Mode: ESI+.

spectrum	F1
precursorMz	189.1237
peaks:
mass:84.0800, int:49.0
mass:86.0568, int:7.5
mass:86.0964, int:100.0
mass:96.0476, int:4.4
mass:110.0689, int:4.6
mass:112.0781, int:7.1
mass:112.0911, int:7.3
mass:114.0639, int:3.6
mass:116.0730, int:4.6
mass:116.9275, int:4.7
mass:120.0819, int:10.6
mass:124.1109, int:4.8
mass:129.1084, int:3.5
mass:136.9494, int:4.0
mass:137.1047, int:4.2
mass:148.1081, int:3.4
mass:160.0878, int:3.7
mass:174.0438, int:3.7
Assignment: Likely formula C8H16N2O3 ([M+H]+, ion C8H17N2O3+). It comes off at 58 s.
Assigned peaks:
  m/z 84.0800 C5H10N+
  m/z 86.0964 C5H12N+

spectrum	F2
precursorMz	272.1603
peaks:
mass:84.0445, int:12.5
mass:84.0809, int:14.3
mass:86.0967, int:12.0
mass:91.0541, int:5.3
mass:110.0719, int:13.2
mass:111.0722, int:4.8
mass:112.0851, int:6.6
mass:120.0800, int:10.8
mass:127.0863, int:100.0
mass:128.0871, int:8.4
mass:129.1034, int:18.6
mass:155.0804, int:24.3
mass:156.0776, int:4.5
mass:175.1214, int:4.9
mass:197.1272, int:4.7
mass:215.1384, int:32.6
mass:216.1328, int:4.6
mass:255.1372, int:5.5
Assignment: Tentatively Gly-Pro-Val, CC(C)C(NC(=O)C1CCCN1C(=O)CN)C(=O)O or a related isomer (C12H21N3O4, [M+H]+). It comes off at 69 s.
Possible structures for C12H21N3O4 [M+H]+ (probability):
  Gly-Pro-Val, CC(C)C(NC(=O)C1CCCN1C(=O)CN)C(=O)O 0.64
  something else 0.36
Assigned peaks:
  m/z 84.0445 C4H6NO+
  m/z 84.0809 C5H10N+
  m/z 86.0967 C5H12N+
  m/z 91.0541 C7H7+
  m/z 110.0719 C5H8N3+
  m/z 120.0800 C8H10N+
  m/z 127.0863 C6H11N2O+
  m/z 156.0776 C6H10N3O2+
  m/z 215.1384 C10H19N2O3+ (C2H3NO lost)

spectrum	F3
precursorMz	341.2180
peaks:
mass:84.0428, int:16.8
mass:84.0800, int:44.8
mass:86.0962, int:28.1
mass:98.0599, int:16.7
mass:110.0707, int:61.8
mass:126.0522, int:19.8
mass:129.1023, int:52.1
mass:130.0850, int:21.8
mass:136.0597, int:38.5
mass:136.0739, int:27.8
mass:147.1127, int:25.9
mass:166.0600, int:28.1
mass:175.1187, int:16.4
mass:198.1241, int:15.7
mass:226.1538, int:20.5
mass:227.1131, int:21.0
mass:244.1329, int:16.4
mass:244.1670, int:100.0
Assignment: Likely formula C16H28N4O4 ([M+H]+, ion C16H29N4O4+). It comes off at 63 s.
Possible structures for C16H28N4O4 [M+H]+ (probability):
  prolylprolyllysine, NCCCCC(NC(=O)C1CCCN1C(=O)C1CCCN1)C(=O)O 0.21
  something else 0.79
Assigned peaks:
  m/z 84.0800 C5H10N+
  m/z 86.0962 C5H12N+
  m/z 98.0599 C5H8NO+
  m/z 110.0707 C5H8N3+
  m/z 129.1023 C6H13N2O+
  m/z 136.0597 C4H10NO4+
  m/z 147.1127 C6H15N2O2+
  m/z 175.1187 C6H15N4O2+
  m/z 198.1241 C9H16N3O2+
  m/z 226.1538 C11H20N3O2+
  m/z 227.1131 C9H15N4O3+
  m/z 244.1329 C15H18NO2+ (CH11N3O2 lost)

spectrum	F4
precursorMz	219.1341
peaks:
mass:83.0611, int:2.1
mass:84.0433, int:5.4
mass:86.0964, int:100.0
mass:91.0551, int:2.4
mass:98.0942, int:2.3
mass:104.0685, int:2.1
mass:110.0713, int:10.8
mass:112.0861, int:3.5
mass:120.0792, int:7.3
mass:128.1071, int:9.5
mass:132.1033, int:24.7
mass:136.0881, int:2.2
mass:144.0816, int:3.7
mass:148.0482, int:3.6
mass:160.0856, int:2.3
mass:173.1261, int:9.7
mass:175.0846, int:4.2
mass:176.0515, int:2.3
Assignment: Likely formula C9H18N2O4 ([M+H]+, ion C9H19N2O4+). Likely class: Carboxylic acids and derivatives. A better scan would help confirm this. It comes off at 66 s.
Possible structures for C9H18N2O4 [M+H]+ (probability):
  Serylleucine, CC(C)CC(NC(=O)C(N)CO)C(=O)O 0.18
  CC(C)CC(NC(=O)C(O)CN)C(=O)O 0.05
  Ser-Ile, CCC(C)C(NC(=O)C(N)CO)C(=O)O 0.04
  something else 0.73
Assigned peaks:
  m/z 86.0964 C5H12N+
  m/z 128.1071 C7H14NO+ (C2H5NO3 lost)

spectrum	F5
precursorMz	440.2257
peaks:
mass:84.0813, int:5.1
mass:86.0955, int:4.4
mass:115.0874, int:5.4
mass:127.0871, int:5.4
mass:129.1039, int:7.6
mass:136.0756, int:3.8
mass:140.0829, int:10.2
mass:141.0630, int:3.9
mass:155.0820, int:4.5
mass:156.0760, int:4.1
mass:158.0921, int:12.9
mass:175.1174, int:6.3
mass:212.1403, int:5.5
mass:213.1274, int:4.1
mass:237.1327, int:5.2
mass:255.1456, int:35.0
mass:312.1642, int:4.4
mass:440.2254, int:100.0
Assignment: Likely formula C18H29N7O6 ([M+H]+, ion C18H30N7O6+). It comes off at 62 s.
Possible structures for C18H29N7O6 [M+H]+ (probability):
  N=C(N)NCCCC(NC(=O)C1CCCN1C(=O)CNC(=O)C1CCC(=O)N1)C(=O)O (in silico) 0.16
  something else 0.84
Assigned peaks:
  m/z 84.0813 C5H10N+
  m/z 86.0955 C5H12N+
  m/z 115.0874 C5H11N2O+
  m/z 127.0871 C6H11N2O+
  m/z 136.0756 C8H10NO+
  m/z 155.0820 C7H11N2O2+
  m/z 156.0760 C6H10N3O2+
  m/z 158.0921 C6H12N3O2+
  m/z 212.1403 C10H18N3O2+
  m/z 237.1327 C10H21O6+
  m/z 255.1456 C11H19N4O3+
  m/z 312.1642 C8H22N7O6+
  m/z 440.2254 precursor

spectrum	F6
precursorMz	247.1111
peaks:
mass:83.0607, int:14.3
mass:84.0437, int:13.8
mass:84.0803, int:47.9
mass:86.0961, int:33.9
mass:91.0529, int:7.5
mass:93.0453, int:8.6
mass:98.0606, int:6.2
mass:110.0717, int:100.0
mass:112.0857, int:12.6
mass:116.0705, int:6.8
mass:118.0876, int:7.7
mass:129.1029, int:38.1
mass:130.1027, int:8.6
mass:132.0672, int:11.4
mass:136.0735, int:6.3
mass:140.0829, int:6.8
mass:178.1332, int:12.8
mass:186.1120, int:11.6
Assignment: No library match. Formula candidates: C10H19N2O3S+, score 0.56. Top candidate: [M+H]+ of C10H18N2O3S. Assuming C10H19N2O3S+: assigned ions: 186.1120 C9H16NO3+, 129.1029 C6H13N2O+, 116.0705 C5H10NO2+, 98.0606 C5H8NO+, 93.0453 C5H5N2+, 86.0961 C5H12N+, 84.0803 C5H10N+, 84.0437 C4H6NO+, 83.0607 C4H7N2+. It comes off at 59 s.

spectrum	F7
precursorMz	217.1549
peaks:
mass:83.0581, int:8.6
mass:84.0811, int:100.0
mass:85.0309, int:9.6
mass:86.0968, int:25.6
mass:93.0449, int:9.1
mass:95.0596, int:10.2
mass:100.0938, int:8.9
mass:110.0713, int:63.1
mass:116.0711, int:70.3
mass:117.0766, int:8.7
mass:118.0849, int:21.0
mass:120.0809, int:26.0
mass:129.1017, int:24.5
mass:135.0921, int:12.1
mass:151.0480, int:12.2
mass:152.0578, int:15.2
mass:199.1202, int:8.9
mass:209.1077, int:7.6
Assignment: Tentatively Ornithine-C5:0, CCCCC(=O)NC(CCCN)C(=O)O or a related isomer (C10H20N2O3, [M+H]+). It comes off at 60 s.
Possible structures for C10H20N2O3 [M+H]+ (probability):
  Lys-C4:0, CCCC(=O)NC(CCCCN)C(=O)O 0.14
  Ornithine-C5:0, CCCCC(=O)NC(CCCN)C(=O)O 0.04
  something else 0.82
Assigned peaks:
  m/z 84.0811 C5H10N+
  m/z 86.0968 C5H12N+
  m/z 93.0449 C5H5N2+
  m/z 95.0596 C5H7N2+
  m/z 116.0711 C5H10NO2+
  m/z 120.0809 C8H10N+ (C2H11NO3 lost)
  m/z 129.1017 C6H13N2O+ (C4H8O2 lost)
  m/z 135.0921 C8H11N2+ (C2H10O3 lost)

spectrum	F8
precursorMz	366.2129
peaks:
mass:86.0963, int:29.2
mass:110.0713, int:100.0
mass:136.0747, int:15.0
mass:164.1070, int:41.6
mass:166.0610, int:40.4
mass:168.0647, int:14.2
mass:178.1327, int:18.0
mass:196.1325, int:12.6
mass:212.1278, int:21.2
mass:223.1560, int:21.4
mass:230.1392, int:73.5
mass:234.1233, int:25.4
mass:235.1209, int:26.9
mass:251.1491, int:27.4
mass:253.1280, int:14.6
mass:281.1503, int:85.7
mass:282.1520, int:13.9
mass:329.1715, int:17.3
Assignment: Tentatively CCC(C)C(N)C(=O)NC(Cc1cnc[nH]1)C(=O)N1CCCC1C(=O)O or a related isomer (C17H27N5O4, [M+H]+). It comes off at 63 s.
Possible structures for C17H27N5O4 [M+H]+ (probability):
  CC(C)CC(N)C(=O)NC(Cc1cnc[nH]1)C(=O)N1CCCC1C(=O)O 0.30
  CCC(C)C(N)C(=O)NC(Cc1cnc[nH]1)C(=O)N1CCCC1C(=O)O 0.20
  something else 0.50
Assigned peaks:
  m/z 86.0963 C5H12N+
  m/z 110.0713 C5H8N3+
  m/z 164.1070 C10H14NO+
  m/z 166.0610 C7H8N3O2+
  m/z 168.0647 C8H10NO3+
  m/z 196.1325 C11H18NO2+
  m/z 212.1278 C11H18NO3+
  m/z 223.1560 C11H19N4O+
  m/z 234.1233 C12H16N3O2+
  m/z 235.1209 C13H17NO3+•
  m/z 251.1491 C12H19N4O2+
  m/z 253.1280 C11H17N4O3+
  m/z 281.1503 C14H21N2O4+ (C3H7N3 lost)

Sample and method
Mass spectrometer: maXis
Preparation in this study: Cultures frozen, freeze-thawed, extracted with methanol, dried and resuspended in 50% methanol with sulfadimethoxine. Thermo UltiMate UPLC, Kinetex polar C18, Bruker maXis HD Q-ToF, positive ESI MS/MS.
Sample: time: 72 h anaerobic incubation; extract: methanol; method: polar C18 reverse phase, positive ESI, maXis Q-ToF; run type: medium control
Title: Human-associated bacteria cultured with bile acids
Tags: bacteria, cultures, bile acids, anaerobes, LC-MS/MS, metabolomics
